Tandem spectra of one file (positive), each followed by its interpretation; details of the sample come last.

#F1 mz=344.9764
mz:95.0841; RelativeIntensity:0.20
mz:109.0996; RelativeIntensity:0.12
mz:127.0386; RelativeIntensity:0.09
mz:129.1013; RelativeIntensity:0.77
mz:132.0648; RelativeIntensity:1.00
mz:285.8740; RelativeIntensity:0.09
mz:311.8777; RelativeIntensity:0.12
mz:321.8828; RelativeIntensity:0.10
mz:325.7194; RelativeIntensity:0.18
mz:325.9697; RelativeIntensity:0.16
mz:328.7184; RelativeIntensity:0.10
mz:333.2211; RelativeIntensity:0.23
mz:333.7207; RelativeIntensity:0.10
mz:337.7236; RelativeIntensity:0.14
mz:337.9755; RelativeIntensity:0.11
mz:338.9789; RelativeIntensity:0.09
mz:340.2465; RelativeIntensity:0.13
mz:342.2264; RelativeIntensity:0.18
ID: Fragments with one fitting formula: 132.0648 C5H10NO3+, 127.0386 C6H7O3+, 109.0996 C8H13+, 95.0841 C7H11+. Eluted at 335 s.

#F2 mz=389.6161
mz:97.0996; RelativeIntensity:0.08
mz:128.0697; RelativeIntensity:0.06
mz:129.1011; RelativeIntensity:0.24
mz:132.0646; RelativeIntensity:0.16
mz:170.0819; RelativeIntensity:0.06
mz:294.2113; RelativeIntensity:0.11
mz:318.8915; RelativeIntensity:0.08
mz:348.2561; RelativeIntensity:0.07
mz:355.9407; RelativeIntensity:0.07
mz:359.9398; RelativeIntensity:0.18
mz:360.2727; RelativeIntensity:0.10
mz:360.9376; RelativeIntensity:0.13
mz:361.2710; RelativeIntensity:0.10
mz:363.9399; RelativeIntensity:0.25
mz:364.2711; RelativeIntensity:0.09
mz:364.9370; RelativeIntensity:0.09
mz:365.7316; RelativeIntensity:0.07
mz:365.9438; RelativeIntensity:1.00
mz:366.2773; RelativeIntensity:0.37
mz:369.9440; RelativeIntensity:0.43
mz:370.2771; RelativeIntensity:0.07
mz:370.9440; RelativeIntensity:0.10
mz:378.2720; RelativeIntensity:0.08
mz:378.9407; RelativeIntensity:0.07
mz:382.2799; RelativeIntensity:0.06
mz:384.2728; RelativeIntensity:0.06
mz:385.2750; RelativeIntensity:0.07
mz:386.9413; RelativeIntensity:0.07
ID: Fragments with one fitting formula: 132.0646 C5H10NO3+, 128.0697 C6H10NO2+, 97.0996 C7H13+. Eluted at 345 s.

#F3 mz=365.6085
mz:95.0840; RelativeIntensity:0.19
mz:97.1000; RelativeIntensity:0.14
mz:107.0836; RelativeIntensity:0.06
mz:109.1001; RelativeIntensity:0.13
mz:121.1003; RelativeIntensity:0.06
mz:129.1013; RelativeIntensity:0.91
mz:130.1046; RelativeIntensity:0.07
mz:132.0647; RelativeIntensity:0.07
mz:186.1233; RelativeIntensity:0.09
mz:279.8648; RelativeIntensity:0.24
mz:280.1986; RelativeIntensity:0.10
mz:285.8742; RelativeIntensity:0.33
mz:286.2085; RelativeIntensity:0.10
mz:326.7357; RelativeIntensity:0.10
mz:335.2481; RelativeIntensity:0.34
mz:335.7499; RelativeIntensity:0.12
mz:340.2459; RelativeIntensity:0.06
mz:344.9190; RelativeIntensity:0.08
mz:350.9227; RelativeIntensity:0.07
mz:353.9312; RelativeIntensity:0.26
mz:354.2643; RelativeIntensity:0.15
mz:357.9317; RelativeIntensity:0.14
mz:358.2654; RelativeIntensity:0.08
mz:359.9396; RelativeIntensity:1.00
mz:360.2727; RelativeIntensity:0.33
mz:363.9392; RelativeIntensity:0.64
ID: Fragments with one fitting formula: 132.0647 C5H10NO3+, 121.1003 C9H13+, 109.1001 C8H13+, 97.1000 C7H13+, 95.0840 C7H11+. Eluted at 341 s.

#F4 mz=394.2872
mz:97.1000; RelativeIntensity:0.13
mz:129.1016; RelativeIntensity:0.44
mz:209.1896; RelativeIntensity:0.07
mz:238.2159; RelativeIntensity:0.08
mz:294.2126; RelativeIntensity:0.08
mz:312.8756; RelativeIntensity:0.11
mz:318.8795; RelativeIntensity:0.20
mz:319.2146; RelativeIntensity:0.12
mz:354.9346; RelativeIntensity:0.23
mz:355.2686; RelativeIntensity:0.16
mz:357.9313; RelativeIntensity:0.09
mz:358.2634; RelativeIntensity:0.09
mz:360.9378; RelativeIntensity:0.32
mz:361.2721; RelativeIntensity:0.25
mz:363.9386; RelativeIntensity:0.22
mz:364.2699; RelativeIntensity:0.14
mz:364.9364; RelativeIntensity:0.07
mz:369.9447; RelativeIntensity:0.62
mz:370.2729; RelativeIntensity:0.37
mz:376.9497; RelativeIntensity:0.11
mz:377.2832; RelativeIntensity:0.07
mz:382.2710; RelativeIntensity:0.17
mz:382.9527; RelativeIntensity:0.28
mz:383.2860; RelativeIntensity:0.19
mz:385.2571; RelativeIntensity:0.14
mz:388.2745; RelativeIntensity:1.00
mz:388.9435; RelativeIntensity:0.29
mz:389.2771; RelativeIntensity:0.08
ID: Fragments with one fitting formula: 97.1000 C7H13+. Eluted at 348 s.

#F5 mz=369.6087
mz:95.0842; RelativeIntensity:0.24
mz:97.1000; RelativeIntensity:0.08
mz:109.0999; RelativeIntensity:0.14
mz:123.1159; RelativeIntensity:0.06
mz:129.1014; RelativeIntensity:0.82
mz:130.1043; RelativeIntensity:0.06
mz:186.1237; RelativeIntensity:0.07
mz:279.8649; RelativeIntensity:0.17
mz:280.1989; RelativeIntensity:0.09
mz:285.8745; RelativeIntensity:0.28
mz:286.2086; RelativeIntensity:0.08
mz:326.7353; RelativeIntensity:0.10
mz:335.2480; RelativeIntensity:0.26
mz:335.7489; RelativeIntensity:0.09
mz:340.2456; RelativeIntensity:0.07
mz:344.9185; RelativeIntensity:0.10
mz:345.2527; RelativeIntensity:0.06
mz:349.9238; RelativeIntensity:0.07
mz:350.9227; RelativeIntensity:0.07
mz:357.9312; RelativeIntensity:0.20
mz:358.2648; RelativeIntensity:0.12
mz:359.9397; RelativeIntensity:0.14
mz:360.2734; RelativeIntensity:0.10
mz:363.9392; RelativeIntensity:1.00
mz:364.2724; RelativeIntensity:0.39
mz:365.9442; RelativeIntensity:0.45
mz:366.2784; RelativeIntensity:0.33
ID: Fragments with one fitting formula: 123.1159 C9H15+, 109.0999 C8H13+, 97.1000 C7H13+, 95.0842 C7H11+. Eluted at 336 s.

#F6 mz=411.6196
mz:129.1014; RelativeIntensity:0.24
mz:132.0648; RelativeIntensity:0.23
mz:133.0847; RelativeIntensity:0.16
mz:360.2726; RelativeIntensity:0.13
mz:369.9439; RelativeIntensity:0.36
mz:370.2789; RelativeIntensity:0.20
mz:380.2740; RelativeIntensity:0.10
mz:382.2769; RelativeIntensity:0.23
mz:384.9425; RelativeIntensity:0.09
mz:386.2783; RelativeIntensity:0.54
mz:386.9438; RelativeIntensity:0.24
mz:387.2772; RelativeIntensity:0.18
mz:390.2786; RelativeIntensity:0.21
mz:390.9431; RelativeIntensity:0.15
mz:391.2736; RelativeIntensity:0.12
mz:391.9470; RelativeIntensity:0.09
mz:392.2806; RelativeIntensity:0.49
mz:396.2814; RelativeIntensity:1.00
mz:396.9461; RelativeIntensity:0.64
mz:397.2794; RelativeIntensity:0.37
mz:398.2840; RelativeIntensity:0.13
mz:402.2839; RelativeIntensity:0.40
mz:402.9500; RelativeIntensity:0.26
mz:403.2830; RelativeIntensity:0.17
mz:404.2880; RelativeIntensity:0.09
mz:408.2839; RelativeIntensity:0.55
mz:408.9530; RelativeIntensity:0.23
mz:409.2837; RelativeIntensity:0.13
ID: Fragments with one fitting formula: 132.0648 C5H10NO3+. Eluted at 334 s.

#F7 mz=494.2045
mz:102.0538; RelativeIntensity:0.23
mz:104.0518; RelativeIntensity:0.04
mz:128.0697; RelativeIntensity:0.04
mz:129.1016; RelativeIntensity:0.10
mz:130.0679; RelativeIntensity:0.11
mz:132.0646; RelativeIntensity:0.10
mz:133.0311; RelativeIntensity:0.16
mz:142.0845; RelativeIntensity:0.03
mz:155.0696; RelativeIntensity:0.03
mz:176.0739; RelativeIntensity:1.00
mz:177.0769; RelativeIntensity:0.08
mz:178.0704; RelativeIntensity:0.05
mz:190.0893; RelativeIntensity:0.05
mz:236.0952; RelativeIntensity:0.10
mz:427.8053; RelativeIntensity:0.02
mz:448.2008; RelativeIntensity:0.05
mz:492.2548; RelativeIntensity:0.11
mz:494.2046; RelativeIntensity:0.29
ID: Fragments with one fitting formula: 132.0646 C5H10NO3+, 102.0538 C4H8NO2+. Eluted at 343 s.

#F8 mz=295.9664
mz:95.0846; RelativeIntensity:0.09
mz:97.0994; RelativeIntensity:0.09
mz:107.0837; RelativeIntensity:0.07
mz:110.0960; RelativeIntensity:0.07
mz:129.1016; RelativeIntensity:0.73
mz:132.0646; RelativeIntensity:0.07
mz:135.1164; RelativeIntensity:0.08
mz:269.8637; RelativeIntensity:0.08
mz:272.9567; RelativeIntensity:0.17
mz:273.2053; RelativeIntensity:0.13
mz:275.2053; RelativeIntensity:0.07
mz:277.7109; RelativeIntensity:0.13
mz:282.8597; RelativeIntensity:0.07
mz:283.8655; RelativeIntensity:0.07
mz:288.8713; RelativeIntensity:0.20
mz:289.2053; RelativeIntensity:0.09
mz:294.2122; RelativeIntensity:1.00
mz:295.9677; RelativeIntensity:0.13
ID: Fragments with one fitting formula: 95.0846 C7H11+. Eluted at 344 s.

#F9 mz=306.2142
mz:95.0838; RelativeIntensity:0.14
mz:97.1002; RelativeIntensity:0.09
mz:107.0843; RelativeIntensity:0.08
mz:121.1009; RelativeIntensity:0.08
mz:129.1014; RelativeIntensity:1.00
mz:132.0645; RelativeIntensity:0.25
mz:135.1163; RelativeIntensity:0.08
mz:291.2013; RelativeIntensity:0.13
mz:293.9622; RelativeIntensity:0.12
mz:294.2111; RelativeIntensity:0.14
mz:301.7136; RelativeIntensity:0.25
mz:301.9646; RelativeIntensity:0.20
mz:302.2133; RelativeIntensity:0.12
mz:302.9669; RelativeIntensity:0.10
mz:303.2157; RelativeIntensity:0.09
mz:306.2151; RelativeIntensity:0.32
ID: Fragments with one fitting formula: 135.1163 C10H15+, 121.1009 C9H13+, 107.0843 C8H11+, 97.1002 C7H13+. Eluted at 343 s.

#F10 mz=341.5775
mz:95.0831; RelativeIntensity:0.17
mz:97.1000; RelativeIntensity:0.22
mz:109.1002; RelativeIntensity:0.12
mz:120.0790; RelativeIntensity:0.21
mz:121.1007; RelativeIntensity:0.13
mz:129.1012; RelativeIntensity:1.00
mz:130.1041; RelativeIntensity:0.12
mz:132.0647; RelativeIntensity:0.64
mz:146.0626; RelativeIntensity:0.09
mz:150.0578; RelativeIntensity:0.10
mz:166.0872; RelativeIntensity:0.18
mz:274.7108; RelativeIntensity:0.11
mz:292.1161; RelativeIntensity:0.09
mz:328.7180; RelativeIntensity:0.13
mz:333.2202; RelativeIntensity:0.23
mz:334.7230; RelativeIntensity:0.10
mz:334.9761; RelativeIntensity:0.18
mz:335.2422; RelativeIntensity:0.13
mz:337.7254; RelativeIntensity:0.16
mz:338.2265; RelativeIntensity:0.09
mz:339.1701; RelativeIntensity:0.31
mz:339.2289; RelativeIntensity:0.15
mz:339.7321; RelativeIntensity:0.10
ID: Fragments with one fitting formula: 132.0647 C5H10NO3+, 121.1007 C9H13+, 120.0790 C8H10N+, 109.1002 C8H13+, 97.1000 C7H13+. Often a marker: 120.0790 (phenylalanine immonium); isomers are possible. Eluted at 339 s.

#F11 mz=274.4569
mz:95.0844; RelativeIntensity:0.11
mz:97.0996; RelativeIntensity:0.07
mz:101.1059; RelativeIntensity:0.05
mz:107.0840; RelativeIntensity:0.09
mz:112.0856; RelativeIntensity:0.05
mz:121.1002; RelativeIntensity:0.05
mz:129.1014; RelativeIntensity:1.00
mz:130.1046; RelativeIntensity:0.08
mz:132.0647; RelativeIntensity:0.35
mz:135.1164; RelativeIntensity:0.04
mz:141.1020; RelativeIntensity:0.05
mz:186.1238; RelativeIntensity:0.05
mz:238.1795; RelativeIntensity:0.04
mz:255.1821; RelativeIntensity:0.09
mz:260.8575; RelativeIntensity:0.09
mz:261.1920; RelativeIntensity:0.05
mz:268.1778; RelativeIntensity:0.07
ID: Unknown. Eluted at 344 s.

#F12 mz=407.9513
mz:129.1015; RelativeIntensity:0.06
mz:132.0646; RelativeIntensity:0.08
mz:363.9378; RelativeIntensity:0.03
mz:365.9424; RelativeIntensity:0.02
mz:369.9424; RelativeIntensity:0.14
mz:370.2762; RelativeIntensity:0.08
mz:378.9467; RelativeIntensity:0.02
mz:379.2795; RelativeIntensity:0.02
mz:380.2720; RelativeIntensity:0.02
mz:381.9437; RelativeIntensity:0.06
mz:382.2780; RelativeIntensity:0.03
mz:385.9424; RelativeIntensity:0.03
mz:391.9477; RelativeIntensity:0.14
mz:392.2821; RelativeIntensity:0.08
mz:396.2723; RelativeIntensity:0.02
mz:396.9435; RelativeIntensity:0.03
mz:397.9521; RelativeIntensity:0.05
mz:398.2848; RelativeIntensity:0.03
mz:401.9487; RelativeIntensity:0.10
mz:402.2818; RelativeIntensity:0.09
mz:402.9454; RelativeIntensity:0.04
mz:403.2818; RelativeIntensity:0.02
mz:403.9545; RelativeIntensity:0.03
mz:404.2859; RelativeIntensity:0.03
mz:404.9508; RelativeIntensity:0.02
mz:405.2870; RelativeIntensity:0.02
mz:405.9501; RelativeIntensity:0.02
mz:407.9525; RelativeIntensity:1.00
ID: Fragments with one fitting formula: 132.0646 C5H10NO3+. Eluted at 342 s.

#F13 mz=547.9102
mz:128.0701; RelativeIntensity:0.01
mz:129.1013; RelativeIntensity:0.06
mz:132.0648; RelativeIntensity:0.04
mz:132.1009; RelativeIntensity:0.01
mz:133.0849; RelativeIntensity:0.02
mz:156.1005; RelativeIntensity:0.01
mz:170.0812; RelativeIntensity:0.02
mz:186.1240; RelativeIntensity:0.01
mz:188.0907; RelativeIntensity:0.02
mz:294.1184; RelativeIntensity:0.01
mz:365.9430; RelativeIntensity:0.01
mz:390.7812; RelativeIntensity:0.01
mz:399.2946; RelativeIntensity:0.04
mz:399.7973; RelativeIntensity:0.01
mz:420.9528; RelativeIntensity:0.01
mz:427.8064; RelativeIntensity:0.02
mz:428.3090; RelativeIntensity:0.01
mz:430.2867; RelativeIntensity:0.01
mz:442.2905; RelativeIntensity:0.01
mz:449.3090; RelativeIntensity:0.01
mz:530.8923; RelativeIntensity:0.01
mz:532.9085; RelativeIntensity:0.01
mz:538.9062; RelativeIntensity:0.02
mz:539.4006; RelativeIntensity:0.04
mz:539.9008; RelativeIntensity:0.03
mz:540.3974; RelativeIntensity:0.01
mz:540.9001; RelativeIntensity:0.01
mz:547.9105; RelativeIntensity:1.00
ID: Fragments with one fitting formula: 156.1005 C8H14NO2+, 133.0849 C6H13O3+, 132.1009 C6H14NO2+, 132.0648 C5H10NO3+, 128.0701 C6H10NO2+. Often a marker: 133.0849 (polyethylene glycol unit); isomers are possible. Eluted at 345 s.

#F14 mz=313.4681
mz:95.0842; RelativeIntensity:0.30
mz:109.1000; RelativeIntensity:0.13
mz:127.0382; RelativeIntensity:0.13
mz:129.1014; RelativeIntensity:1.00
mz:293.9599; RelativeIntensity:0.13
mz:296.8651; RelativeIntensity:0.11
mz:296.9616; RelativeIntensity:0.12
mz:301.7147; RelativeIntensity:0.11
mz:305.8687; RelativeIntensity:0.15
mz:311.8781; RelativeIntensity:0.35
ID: Fragments with one fitting formula: 109.1000 C8H13+, 95.0842 C7H11+. Eluted at 333 s.

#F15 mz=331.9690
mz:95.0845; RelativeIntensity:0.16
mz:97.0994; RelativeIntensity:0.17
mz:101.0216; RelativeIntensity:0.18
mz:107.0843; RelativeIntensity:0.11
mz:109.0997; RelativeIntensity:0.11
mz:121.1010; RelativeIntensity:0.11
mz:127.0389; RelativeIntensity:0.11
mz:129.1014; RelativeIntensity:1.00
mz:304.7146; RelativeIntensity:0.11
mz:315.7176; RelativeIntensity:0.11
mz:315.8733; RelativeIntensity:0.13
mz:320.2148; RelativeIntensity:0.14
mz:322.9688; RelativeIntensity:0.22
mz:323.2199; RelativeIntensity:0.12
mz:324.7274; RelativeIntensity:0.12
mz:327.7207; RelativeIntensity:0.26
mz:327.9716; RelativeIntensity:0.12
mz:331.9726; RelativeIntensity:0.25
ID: Fragments with one fitting formula: 109.0997 C8H13+, 107.0843 C8H11+, 101.0216 C4H5O3+, 95.0845 C7H11+. Eluted at 347 s.

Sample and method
Organism: Photorhabdus or Xenorhabdus
Acquired on: impact
Study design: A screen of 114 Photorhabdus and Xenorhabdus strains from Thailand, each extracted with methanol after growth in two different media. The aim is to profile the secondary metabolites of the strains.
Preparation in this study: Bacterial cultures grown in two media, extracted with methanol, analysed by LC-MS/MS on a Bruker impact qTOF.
Run details: material: bacterial culture extract; method: Bruker impact qTOF LC-MS/MS; extract: methanol
Title: PhotoXeno Thai screen
MassIVE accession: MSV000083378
